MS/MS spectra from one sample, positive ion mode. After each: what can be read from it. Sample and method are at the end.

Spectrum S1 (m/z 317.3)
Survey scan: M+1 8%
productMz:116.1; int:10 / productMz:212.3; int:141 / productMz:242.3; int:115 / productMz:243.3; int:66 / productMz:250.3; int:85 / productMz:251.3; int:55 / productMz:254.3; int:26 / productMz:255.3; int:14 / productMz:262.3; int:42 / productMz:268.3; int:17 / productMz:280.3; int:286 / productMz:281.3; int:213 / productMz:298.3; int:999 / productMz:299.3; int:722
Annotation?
Ion formula probably C18H38NO3+. What was isolated is the M+1 isotope of that ion. Elutes at 33.7 min. CE 35.

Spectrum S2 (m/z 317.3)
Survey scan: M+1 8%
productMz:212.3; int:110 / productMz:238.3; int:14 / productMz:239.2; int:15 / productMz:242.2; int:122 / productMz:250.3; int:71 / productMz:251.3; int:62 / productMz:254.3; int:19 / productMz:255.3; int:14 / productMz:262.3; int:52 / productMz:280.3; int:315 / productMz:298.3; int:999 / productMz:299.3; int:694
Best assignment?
Ion formula probably C18H38NO3+. What was isolated is the M+1 isotope of that ion. Elutes at 33.6 min. CE 35.

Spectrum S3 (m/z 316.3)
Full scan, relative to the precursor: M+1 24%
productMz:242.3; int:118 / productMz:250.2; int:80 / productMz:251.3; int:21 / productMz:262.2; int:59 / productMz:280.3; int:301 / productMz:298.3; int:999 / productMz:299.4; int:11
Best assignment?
Ion formula probably C18H38NO3+. This scan alone may not settle the call. Elutes at 33.8 min. CE 35.

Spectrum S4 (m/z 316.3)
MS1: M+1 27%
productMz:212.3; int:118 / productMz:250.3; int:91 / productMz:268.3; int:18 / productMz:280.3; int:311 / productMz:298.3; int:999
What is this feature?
Ion formula probably C18H38NO3+. This scan alone may not settle the call. Elutes at 33.7 min. CE 35.

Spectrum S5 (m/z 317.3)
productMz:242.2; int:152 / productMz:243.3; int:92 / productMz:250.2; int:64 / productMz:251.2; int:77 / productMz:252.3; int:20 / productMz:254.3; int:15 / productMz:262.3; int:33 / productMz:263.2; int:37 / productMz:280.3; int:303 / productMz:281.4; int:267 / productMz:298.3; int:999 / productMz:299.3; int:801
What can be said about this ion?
Ion formula probably C18H38NO3+. What was isolated is the M+1 isotope of that ion. Elutes at 33.6 min. CE 35.

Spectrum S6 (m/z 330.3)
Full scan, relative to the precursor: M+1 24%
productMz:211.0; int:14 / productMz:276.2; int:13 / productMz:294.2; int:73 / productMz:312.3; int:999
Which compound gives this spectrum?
Ion formula probably C18H36NO4+. This scan alone may not settle the call. Estimated probability 0.88. Elutes at 33.7 min. CE 35.

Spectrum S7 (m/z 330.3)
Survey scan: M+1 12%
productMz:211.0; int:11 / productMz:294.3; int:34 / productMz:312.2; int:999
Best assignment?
Composition C18H36NO4+; not identified further. This scan alone may not settle the call. Elutes at 33.6 min. CE 35.

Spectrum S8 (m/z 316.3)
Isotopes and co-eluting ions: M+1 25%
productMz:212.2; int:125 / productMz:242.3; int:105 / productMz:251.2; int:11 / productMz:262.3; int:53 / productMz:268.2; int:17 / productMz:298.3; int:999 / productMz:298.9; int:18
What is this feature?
Ion formula probably C18H38NO3+. This scan alone may not settle the call. Elutes at 33.7 min. CE 35.

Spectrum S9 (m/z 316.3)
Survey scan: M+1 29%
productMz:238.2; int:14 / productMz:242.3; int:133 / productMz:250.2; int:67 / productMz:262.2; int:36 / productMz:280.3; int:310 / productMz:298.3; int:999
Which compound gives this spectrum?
Ion formula probably C18H38NO3+. This scan alone may not settle the call. Estimated probability 0.87. Elutes at 33.6 min. CE 35.

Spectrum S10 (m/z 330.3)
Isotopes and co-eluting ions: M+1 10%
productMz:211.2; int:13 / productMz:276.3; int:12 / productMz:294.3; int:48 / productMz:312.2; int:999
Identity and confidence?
Composition C18H36NO4+; not identified further. This scan alone may not settle the call. Elutes at 33.7 min. CE 35.

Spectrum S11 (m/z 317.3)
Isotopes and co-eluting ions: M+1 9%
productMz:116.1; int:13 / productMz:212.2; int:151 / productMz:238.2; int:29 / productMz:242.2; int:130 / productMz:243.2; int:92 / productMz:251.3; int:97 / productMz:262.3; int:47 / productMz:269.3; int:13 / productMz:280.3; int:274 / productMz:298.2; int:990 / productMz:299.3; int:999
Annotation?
Ion formula probably C18H38NO3+. What was isolated is the M+1 isotope of that ion. Elutes at 33.7 min. CE 35.

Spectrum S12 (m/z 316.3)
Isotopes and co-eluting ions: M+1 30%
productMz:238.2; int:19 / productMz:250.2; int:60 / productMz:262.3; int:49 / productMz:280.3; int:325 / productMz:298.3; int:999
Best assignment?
Ion formula probably C18H38NO3+. This scan alone may not settle the call. Elutes at 33.7 min. CE 35.

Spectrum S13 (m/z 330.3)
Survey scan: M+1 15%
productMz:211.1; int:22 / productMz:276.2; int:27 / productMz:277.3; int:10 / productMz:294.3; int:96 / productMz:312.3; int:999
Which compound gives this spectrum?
Ion formula probably C18H36NO4+. This scan alone may not settle the call. Elutes at 33.8 min. CE 35.

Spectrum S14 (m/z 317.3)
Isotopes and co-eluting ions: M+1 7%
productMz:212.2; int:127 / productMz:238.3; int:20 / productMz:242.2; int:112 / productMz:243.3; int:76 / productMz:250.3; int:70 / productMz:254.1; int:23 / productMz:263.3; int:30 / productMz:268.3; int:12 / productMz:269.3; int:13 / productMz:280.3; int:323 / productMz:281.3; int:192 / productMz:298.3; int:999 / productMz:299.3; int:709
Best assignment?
Ion formula probably C18H38NO3+. What was isolated is the M+1 isotope of that ion. Elutes at 33.7 min. CE 35.

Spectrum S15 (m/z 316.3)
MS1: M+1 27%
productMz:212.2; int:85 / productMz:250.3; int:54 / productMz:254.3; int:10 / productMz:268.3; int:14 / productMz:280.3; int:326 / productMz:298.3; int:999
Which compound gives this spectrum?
Ion formula probably C18H38NO3+. This scan alone may not settle the call. Elutes at 33.6 min. CE 35.

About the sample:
Listed for the study as a whole: Allium tuberosum, Allium fistulosum x Allium tuberosum, Allium fistulosum, blank sample
MS platform: LTQ-FT (Thermo Fisher Scientific)
Run details: organism: Allium fistulosum x Allium tuberosum; tissue: leaf; cultivar: Nakamidori
Dataset: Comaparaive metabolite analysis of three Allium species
